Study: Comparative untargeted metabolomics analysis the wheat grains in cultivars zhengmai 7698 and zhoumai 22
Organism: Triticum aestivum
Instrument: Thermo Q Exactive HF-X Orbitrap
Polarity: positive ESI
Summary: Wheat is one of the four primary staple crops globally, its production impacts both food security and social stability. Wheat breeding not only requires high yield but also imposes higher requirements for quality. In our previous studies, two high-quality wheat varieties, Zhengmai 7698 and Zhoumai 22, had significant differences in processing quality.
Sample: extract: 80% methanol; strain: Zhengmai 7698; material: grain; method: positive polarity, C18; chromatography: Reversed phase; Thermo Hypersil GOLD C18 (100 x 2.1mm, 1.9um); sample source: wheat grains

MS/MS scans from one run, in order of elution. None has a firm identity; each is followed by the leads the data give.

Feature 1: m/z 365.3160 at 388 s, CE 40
strong (>30%): 72.081 [C4H10N+] 365.317 [C22H41N2O2+ precursor]
medium (5-30%): 55.055 [C4H7+] 57.071 [C4H9+] 67.055 [C5H7+] 70.066 [C4H8N+] 81.071 [C6H9+] 93.070 [C7H9+] 95.086 [C7H11+] 203.054 215.953 333.205 348.290 [C22H38NO2+ (NH3 lost)]
weak (<5%): 79.055 [C6H7+] 85.065 [C5H9O+] 105.070 [C8H9+] 107.086 [C8H11+] 291.194
A weak lead: FA 18:3;O amide of putrescine, C22H40N2O2, [M+H]+. Confidence 0.80. The spectrum may be mixed.

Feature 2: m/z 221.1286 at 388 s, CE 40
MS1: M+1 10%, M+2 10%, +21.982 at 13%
strong (>30%): 221.129 [C12H17N2O2+ precursor]
medium (5-30%): 58.066 [C3H8N+] 90.977
weak (<5%): 74.061 148.076 [C9H10NO+ (C3H7NO lost)] 160.076 [C10H10NO+ (C2H7NO lost)]
Tentatively O=c1cccc2n1CC1CC2CN(CO)C1 (C12H16N2O2, [M+H]+). Confidence 0.52.
Ranked candidates for C12H16N2O2 [M+H]+: O=c1cccc2n1CC1CC2CN(CO)C1 0.52; CN1CC2CC(C1)C(O)n1c2cccc1=O 0.06; other 0.42

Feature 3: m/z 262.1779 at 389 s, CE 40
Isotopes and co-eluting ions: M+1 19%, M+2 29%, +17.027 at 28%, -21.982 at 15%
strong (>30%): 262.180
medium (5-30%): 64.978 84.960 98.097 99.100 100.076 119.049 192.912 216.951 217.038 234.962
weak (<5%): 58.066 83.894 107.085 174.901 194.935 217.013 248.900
By mass alone: 107.085 C8H11+, 100.076 C5H10NO+, 98.097 C6H12N+, 58.066 C3H8N+.

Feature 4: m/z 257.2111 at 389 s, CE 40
strong (>30%): 75.027 81.070 [C6H9+] 95.086 [C7H11+] 109.101 [C8H13+] 243.111 243.195 [C14H27O3+ (CH2 lost)]
medium (5-30%): 55.055 [C4H7+] 67.055 [C5H7+] 69.070 [C5H9+] 83.086 [C6H11+] 84.960 93.037 97.101 [C7H13+] 123.117 [C9H15+] 179.180 [C13H23+ (C2H6O3 lost)] 189.163 [C14H21+ (CH8O3 lost)] 228.999 239.182
C15H29O3+; most likely C15H28O3 as [M+H]+. No structure assigned. Confidence 0.85. The spectrum may be mixed.

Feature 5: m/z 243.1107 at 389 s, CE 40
strong (>30%): 243.111 [C12H16N2NaO2+ precursor]
medium (5-30%): 55.055 [C4H7+] 81.071 [C6H9+] 83.086 [C6H11+] 95.086 [C7H11+] 96.089 109.102 [C8H13+]
weak (<5%): 62.982 67.055 [C5H7+] 69.071 [C5H9+] 84.089 97.101 [C7H13+] 110.105 123.117 [C9H15+] 124.121 190.168 229.002 229.076
Tentatively O=c1cccc2n1CC1CC2CN(CO)C1 (C12H16N2O2, [M+Na]+). Another ion of the same compound would help confirm this. Confidence 0.62. The spectrum may be mixed.

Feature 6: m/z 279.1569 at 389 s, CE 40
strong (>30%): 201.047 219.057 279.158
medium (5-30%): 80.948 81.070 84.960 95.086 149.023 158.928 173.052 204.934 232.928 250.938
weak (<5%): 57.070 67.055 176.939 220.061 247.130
Best ion formula, uncertain: C14H24NaO4+. This spectrum alone may not be enough to confirm it. The spectrum may be mixed.

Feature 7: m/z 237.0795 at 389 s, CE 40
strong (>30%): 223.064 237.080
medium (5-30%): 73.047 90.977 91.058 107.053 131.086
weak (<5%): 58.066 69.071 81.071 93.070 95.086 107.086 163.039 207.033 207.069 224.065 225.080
Likely siloxane background ion. Confidence 0.95. The spectrum may be mixed.

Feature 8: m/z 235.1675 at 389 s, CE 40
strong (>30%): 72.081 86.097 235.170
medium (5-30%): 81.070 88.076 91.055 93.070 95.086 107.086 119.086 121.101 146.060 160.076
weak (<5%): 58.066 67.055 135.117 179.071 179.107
By mass alone: 121.101 C9H13+, 95.086 C7H11+, 88.076 C4H10NO+, 86.097 C5H12N+, 81.070 C6H9+, 72.081 C4H10N+. Possible markers: 86.097 (leucine or isoleucine immonium). The spectrum may be mixed.
